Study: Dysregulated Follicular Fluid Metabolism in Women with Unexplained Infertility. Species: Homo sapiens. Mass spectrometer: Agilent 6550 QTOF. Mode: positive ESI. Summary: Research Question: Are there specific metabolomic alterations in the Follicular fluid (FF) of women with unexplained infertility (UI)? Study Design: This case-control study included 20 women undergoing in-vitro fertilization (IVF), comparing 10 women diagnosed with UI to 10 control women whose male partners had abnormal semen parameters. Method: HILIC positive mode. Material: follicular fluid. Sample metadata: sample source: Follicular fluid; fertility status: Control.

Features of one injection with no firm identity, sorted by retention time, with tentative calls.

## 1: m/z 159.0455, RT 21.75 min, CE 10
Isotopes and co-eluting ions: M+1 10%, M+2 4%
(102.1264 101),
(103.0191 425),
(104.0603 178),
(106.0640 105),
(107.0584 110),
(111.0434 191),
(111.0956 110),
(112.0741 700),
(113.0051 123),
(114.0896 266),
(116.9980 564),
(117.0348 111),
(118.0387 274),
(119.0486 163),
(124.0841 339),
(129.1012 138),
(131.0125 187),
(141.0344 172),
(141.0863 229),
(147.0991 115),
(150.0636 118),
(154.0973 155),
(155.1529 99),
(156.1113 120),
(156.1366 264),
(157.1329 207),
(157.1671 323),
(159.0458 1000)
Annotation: Precursor loses H2O to 141.0344, C2H2O to 117.0348, C3H6 to 116.9980, CH4S to 111.0434. By mass alone: 111.0434 C6H7O2+.

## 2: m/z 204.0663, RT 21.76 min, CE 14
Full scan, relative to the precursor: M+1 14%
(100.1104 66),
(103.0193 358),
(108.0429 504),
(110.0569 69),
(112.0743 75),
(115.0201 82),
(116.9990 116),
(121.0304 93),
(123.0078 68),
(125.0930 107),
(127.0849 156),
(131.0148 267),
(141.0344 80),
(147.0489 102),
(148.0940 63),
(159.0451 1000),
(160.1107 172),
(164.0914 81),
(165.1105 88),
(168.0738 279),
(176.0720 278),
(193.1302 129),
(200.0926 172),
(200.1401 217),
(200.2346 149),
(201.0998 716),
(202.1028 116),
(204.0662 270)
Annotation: Precursor loses CO to 176.0720, CH3NO to 159.0451. By mass alone: 100.1104 C6H14N+.

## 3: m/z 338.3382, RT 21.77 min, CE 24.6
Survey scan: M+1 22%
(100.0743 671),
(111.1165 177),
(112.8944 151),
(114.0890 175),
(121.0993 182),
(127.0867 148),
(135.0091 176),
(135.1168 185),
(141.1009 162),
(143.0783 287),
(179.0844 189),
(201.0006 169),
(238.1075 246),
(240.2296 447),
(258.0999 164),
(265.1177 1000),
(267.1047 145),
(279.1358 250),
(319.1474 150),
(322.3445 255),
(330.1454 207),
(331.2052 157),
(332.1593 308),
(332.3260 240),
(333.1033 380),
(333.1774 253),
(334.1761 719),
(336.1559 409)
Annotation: Ion formula probably C22H44NO+. A better scan would help confirm this. Some main peaks are unassigned, so the spectrum may be mixed.
